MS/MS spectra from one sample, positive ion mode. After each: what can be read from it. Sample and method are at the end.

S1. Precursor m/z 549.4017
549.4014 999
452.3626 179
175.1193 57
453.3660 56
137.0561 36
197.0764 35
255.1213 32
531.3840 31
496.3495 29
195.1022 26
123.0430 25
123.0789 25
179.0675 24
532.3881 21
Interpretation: Likely Arg-DCA, CC(CCC(=O)NC(CCCNC(=N)N)C(=O)O)C1CCC2C3CCC4CC(O)CCC4(C)C3CC(O)C12C or a close isomer (C30H52N4O5, [M+H]+). A better scan would help confirm this. Eluted at 323 s.
Assigned peaks: 175.1193: C6H15N4O2+ | 179.0675: C8H9N3O2+• | 255.1213: C13H19O5+ | 452.3626: C29H46N3O+ (loss of CH7NO4) | 549.4014: C30H53N4O5+ precursor

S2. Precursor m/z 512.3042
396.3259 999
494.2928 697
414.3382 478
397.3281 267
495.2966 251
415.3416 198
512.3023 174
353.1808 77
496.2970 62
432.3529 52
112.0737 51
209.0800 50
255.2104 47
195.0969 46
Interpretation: Ion formula probably C27H46NO6S+. Another ion of the same compound would help confirm this. Eluted at 276 s.

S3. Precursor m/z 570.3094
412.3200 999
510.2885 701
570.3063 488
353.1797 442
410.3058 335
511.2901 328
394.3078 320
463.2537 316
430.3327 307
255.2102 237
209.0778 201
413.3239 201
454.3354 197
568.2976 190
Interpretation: C29H48NO8S+; most likely C29H47NO8S as [M+H]+. No structure assigned. Eluted at 282 s.
Assigned peaks: 255.2102: C19H27+ | 394.3078: C27H40NO+ (loss of C2H8O7S) | 410.3058: C27H40NO2+ (loss of C2H8O6S) | 412.3200: C27H42NO2+ (loss of C2H6O6S) | 454.3354: C26H48NO3S+ (loss of C3O5) | 463.2537: C25H37NO7+• | 510.2885: C27H44NO6S+ (loss of C2H4O2) | 570.3063: C29H48NO8S+ precursor

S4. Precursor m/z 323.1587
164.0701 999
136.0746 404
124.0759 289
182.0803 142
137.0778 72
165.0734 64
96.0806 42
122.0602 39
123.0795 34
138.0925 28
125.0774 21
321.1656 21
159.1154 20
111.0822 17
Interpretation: Ion formula probably C16H23N2O5+. Eluted at 222 s.
Assigned peaks: 96.0806: C6H10N+ | 124.0759: C7H10NO+ (loss of C9H13NO4) | 136.0746: C8H10NO+ (loss of C8H13NO4) | 164.0701: C9H10NO2+ (loss of C7H13NO3) | 182.0803: C9H12NO3+ (loss of C7H11NO2)

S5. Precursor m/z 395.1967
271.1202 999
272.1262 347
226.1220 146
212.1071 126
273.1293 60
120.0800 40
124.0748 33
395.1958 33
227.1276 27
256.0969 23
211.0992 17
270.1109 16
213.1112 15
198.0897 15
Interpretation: Ion formula probably C23H27N2O4+. A better scan would help confirm this. Eluted at 240 s.
Assigned peaks: 120.0800: C8H10N+ | 212.1071: C14H14NO+ (loss of C9H13NO3) | 226.1220: C15H16NO+ (loss of C8H11NO3) | 271.1202: C16H17NO3+• | 395.1958: C23H27N2O4+ precursor

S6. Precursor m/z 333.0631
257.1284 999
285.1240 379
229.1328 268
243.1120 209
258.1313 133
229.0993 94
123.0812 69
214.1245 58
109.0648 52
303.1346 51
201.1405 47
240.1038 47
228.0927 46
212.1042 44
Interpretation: Ion formula C12H14N4NaO4S+; adduct and structure open. Another ion of the same compound would help confirm this. Some main peaks are unassigned, so the spectrum may be mixed. Eluted at 263 s.

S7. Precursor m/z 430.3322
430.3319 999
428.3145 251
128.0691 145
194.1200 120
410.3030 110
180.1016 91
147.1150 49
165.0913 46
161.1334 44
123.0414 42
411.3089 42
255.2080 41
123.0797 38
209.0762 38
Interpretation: Ion formula probably C27H44NO3+. Eluted at 279 s.

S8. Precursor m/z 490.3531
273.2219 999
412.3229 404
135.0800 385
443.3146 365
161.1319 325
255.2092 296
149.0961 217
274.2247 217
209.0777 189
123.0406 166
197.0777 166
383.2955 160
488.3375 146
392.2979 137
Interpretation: Ion formula C29H48NO5+; adduct and structure open. A better scan would help confirm this. Eluted at 303 s.

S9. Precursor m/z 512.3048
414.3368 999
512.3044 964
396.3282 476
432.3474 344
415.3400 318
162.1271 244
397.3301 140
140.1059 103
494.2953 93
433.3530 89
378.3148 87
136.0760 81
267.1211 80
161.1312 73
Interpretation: Ion formula probably C27H46NO6S+. Eluted at 274 s.
Assigned peaks: 136.0760: C8H10NO+ | 140.1059: C8H14NO+ | 161.1312: C12H17+ | 162.1271: C11H16N+ | 267.1211: C14H19O5+ | 396.3282: C24H46NOS+ (loss of C3O5) | 414.3368: C27H44NO2+ (loss of H2O4S) | 432.3474: C27H46NO3+ (loss of SO3)

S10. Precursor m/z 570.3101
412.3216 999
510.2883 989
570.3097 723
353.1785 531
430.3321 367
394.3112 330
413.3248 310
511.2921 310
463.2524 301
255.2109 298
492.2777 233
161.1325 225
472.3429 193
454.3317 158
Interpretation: C29H48NO8S+; most likely C29H47NO8S as [M+H]+. No structure assigned. Eluted at 285 s.
Assigned peaks: 161.1325: C12H17+ | 255.2109: C19H27+ | 353.1785: C19H29O4S+ | 394.3112: C24H44NOS+ (loss of C5H4O7) | 492.2777: C27H42NO5S+ (loss of C2H6O3) | 510.2883: C27H44NO6S+ (loss of C2H4O2) | 570.3097: C29H48NO8S+ precursor

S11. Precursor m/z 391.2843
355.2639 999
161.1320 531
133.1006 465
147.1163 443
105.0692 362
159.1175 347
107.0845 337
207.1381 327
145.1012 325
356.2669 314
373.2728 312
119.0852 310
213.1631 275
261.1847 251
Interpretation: C24H39O4+; most likely C24H38O4 as [M+H]+. No structure assigned. Class: Steroids and steroid derivatives. Eluted at 312 s.
Possible structures (probability): CC(CCC(=O)O)C1CCC2C3CC(=O)C4CC(O)CCC4(C)C3CCC12C as [M+H]+ (0.16) | 3beta,7beta-Dihydroxychol-5-en-24-oic Acid, CC(CCC(=O)O)C1CCC2C3C(O)C=C4CC(O)CCC4(C)C3CCC12C as [M+H]+ (0.06) | Muricholic acid, CC(CCC(=O)O)C1CCC2C3C(O)C(O)C4CC(O)CCC4(C)C3CCC12C as [M+H-H2O]+ (0.04) | 12alpha-hydroxy-3-oxo-5beta-cholan-24-oate, CC(CCC(=O)O)C1CCC2C3CCC4CC(=O)CCC4(C)C3CC(O)C12C as [M+H]+ (0.04) | none of these (0.70)
Assigned peaks: 105.0692: C8H9+ | 107.0845: C8H11+ | 119.0852: C9H11+ | 133.1006: C10H13+ | 145.1012: C11H13+ | 147.1163: C11H15+ | 161.1320: C12H17+ | 207.1381: C13H19O2+ (loss of C11H20O2) | 213.1631: C16H21+ (loss of C8H18O4) | 261.1847: C17H25O2+ (loss of C7H14O2) | 373.2728: C24H37O3+ (loss of H2O)

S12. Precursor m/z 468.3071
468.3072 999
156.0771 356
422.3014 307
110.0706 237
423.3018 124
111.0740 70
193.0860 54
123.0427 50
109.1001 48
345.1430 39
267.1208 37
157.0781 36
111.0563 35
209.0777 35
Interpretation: Ion formula probably C24H42N3O6+. Eluted at 274 s.
Assigned peaks: 109.1001: C8H13+ | 110.0706: C5H8N3+ | 156.0771: C6H10N3O2+ | 193.0860: C11H13O3+ | 267.1208: C12H17N3O4+• | 422.3014: C23H40N3O4+ (loss of CH2O2) | 468.3072: C24H42N3O6+ precursor

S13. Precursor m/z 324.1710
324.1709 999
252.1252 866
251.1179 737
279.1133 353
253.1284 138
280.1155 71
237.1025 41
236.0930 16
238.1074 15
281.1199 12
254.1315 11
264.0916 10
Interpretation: Tentatively COc1ccc(-c2nc3ccc(C)cn3c2CC(=O)N(C)C)cc1 or a related isomer (C19H21N3O2, [M+H]+). Class: Azoles. Eluted at 258 s.
Possible structures for C19H21N3O2 [M+H]+ (probability): COc1ccc(-c2nc3ccc(C)cn3c2CC(=O)N(C)C)cc1 (0.13) | Cc1ccc(-c2[nH]c3cc(=O)c(C)cn3c2CC(=O)N(C)C)cc1 (0.06) | Cc1ccc(-c2nc3c(O)cc(C)cn3c2CC(=O)N(C)C)cc1 (0.05) | none of these (0.76)
Assigned peaks: 237.1025: C15H13N2O+ (loss of C4H9NO) | 251.1179: C16H15N2O+ (loss of C3H7NO) | 252.1252: C16H16N2O+• | 324.1709: C19H22N3O2+ precursor

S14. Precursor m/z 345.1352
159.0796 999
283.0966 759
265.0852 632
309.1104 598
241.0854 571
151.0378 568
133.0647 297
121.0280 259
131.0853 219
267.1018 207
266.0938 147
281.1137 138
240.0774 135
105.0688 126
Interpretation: Reads as calcium adduct ion (CaC10H28N3O5Cl+). Eluted at 254 s.

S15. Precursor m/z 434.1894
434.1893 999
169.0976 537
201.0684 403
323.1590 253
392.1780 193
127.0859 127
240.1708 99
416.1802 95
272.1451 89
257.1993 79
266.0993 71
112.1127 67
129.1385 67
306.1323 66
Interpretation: C17H32N5O4S2+; most likely C17H31N5O4S2 as [M+H]+. No structure assigned. A better scan would help confirm this. Eluted at 26 s.
Assigned peaks: 112.1127: C7H14N+ | 127.0859: C6H11N2O+ | 129.1385: C7H17N2+ | 169.0976: C8H13N2O2+ | 240.1708: C12H22N3O2+ (loss of C5H10N2O2S2) | 266.0993: C9H20N3O2S2+ (loss of C8H12N2O2) | 392.1780: C15H30N5O3S2+ (loss of C2H2O) | 434.1893: C17H32N5O4S2+ precursor

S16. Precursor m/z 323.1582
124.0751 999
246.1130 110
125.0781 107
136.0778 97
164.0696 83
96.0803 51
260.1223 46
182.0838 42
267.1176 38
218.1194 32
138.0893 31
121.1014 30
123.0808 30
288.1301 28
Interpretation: Fragments with one fitting formula: 124.0751 C7H10NO+, 96.0803 C6H10N+. Eluted at 202 s.

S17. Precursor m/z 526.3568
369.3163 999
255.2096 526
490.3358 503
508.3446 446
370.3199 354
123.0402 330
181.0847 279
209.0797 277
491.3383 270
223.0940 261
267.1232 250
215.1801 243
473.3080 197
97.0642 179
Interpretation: Ion formula probably C29H52NO5S+. Eluted at 334 s.
Possible structures for C29H51NO5S [M+H]+ (probability): CCC1C(O)C2C3CCC(C(C)CCC(=O)NS(=O)(=O)C(C)C)C3(C)CCC2C2(C)CCC(O)CC12 (0.10) | none of these (0.90)
Assigned peaks: 97.0642: C6H9O+ | 181.0847: C10H13O3+ | 255.2096: C19H27+ | 369.3163: C23H45OS+ (loss of C6H7NO4) | 473.3080: C29H45O3S+ (loss of 2 H2O + NH3) | 508.3446: C29H50NO4S+ (loss of H2O)

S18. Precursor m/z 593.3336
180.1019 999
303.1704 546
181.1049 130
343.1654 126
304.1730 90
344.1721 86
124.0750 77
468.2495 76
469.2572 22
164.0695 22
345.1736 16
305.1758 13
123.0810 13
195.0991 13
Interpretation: Tentatively Urobilinogen, CCC1=C(C)C(Cc2[nH]c(Cc3[nH]c(CC4NC(=O)C(C)=C4CC)c(C)c3CCC(=O)O)c(CCC(=O)O)c2C)NC1=O (C33H44N4O6, [M+H]+). Class: Tetrapyrroles and derivatives. Eluted at 352 s.
Possible structures for C33H44N4O6 [M+H]+ (probability): Urobilinogen, CCC1=C(C)C(Cc2[nH]c(Cc3[nH]c(CC4NC(=O)C(C)=C4CC)c(C)c3CCC(=O)O)c(CCC(=O)O)c2C)NC1=O (0.69) | CCC1=C(C)C(Cc2[nH]c(Cc3[nH]c(CC4NC(=O)C(CC)=C4C)c(C)c3CCC(=O)O)c(CCC(=O)O)c2C)NC1=O (0.06) | none of these (0.25)
Assigned peaks: 124.0750: C7H10NO+ | 180.1019: C10H14NO2+ | 303.1704: C17H23N2O3+ | 343.1654: C19H23N2O4+

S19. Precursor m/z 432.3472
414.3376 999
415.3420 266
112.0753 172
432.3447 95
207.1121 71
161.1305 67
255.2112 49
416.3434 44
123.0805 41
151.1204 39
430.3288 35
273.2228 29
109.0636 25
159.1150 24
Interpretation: Ion formula C27H46NO3+; adduct and structure open. Eluted at 305 s.

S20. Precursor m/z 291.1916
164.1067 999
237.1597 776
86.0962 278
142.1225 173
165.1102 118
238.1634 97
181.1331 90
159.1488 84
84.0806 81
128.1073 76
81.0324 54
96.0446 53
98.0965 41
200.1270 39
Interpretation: Ion formula probably C13H27N2O5+. Eluted at 23 s.
Possible structures for C13H26N2O5 [M+H]+ (probability): CCC(=O)NCCCCCNCC(=O)C(O)C(O)CO (in silico) (0.13) | none of these (0.87)
Assigned peaks: 81.0324: C5H5O+ | 84.0806: C5H10N+ | 86.0962: C5H12N+ | 96.0446: C5H6NO+ (loss of C8H21NO4) | 98.0965: C6H12N+ (loss of C7H15NO5) | 128.1073: C7H14NO+ (loss of C6H13NO4) | 142.1225: C8H16NO+ (loss of C5H11NO4) | 159.1488: C8H19N2O+ (loss of C5H8O4) | 164.1067: C10H14NO+ (loss of C3H13NO4) | 181.1331: C10H17N2O+ (loss of C3H10O4) | 237.1597: C13H21N2O2+ (loss of 3 H2O)

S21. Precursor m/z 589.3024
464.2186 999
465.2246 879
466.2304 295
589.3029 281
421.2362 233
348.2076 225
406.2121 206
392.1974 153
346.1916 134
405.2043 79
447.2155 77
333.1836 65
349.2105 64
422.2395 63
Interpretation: C33H41N4O6+; most likely C33H40N4O6 as [M+H]+. No structure assigned. Eluted at 309 s.
Possible structures for C33H40N4O6 [M+H]+ (probability): CC=C1C(=CC2=NC(=Cc3[nH]c(CC4NC(=O)C(CC)=C4C)c(C)c3CCC(=O)O)C(CCC(=O)O)=C2C)NC(=O)C1C (in silico) (0.13) | none of these (0.87)
Assigned peaks: 333.1836: C23H25O2+ | 348.2076: C24H28O2+• | 405.2043: C26H29O4+ (loss of C7H12N4O2) | 406.2121: C24H28N3O3+ (loss of C9H13NO3) | 447.2155: C28H31O5+ (loss of C5H10N4O) | 589.3029: C33H41N4O6+ precursor

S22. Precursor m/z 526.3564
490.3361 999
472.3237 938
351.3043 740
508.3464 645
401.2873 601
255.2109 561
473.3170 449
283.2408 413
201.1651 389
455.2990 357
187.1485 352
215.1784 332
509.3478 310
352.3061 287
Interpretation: C29H52NO5S+; most likely C29H51NO5S as [M+H]+. No structure assigned. Class: Steroids and steroid derivatives. Eluted at 335 s.
Assigned peaks: 187.1485: C14H19+ | 215.1784: C16H23+ | 255.2109: C19H27+ | 283.2408: C21H31+ | 351.3043: C26H39+ (loss of C3H13NO5S) | 401.2873: C26H41OS+ (loss of C3H11NO4) | 472.3237: C29H46NO2S+ (loss of 3 H2O)

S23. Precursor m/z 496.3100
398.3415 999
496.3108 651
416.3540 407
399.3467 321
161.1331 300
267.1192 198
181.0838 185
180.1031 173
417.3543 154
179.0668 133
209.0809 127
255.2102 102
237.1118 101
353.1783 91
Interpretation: Unknown. Eluted at 297 s.

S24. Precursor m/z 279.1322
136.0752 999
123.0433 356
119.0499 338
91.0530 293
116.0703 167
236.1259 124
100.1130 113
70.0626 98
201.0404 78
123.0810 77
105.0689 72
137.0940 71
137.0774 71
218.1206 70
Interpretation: Mass differences fit HNCO to 236.1259. Fragments with one fitting formula: 136.0752 C8H10NO+, 116.0703 C5H10NO2+. Often a marker: 136.0752 (tyrosine immonium); isomers are possible. Eluted at 43 s.

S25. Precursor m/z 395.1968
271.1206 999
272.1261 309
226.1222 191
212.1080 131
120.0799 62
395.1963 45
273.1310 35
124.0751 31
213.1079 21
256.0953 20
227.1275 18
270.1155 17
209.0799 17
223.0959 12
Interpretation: Ion formula probably C23H27N2O4+. Eluted at 242 s.
Assigned peaks: 120.0799: C8H10N+ | 226.1222: C15H16NO+ (loss of C8H11NO3) | 271.1206: C16H17NO3+• | 395.1963: C23H27N2O4+ precursor

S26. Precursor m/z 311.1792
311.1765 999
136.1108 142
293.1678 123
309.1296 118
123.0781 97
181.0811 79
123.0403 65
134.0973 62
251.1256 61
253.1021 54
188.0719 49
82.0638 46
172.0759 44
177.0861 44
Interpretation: Mass differences fit H2O to 293.1678. Eluted at 206 s.

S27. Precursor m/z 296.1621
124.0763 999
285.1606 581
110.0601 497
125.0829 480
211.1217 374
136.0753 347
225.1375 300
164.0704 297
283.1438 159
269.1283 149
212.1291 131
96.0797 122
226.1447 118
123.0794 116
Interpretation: Fragments with one fitting formula: 136.0753 C8H10NO+, 110.0601 C6H8NO+. Often a marker: 136.0753 (tyrosine immonium); isomers are possible. Eluted at 282 s.

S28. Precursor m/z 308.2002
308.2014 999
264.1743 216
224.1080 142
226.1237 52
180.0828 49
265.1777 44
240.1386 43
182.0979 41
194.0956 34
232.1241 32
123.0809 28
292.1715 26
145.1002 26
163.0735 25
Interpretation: Ion formula probably C21H26NO+. A better scan would help confirm this. Eluted at 326 s.

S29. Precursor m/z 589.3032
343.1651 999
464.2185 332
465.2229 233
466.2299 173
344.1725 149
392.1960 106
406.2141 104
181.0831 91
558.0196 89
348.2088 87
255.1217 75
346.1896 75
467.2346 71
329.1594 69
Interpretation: C33H41N4O6+; most likely C33H40N4O6 as [M+H]+. No structure assigned. Class: Tetrapyrroles and derivatives. Eluted at 289 s.
Possible structures for C33H40N4O6 [M+H]+ (probability): C=CC1=C(C)C(CC2=NC(=Cc3[nH]c(CC4NC(=O)C(C)=C4CC)c(C)c3CCC(=O)O)C(CCC(=O)O)=C2C)NC1=O (0.50) | none of these (0.50)
Assigned peaks: 255.1217: C13H19O5+ | 329.1594: C17H21N4O3+ | 343.1651: C19H23N2O4+ | 344.1725: C19H24N2O4+• | 346.1896: C22H24N3O+ | 392.1960: C23H26N3O3+ (loss of C10H15NO3) | 465.2229: C26H31N3O5+•

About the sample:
Study organism: Homo sapiens
MS platform: maXis
Study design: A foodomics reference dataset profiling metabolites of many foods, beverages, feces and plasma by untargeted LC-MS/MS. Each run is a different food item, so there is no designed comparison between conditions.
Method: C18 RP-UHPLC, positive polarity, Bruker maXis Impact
Extract: ethanol
Data set: CIAO C18-LC-MS/MS Positive Polarity
Keywords: fecal, plasma, food
